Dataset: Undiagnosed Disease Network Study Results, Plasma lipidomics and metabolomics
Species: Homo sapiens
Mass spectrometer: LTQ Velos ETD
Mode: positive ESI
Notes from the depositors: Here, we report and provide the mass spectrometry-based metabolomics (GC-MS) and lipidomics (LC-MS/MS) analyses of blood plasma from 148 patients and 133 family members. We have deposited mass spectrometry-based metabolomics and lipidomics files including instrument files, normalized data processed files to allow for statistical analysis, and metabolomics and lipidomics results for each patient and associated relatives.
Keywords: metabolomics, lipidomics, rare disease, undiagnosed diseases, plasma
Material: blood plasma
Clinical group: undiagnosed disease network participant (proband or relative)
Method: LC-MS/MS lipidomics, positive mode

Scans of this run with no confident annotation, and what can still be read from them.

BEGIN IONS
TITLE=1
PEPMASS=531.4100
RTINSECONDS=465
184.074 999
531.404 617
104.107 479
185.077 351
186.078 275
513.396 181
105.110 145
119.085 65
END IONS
By mass alone: 119.085 C9H11+, 104.107 C5H14NO+. Commonly read as 104.107 (choline), though other structures fit.

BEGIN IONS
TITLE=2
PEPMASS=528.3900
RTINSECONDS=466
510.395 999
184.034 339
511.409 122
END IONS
Tentative composition C29H54NO7+. A better scan would help confirm this. Much of the strong signal is not assigned to this ion.

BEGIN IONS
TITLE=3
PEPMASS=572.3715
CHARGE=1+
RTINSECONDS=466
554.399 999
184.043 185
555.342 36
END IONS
The ion is C30H55NO7P+. A better scan would help confirm this. Much of the strong signal is not assigned to this ion.
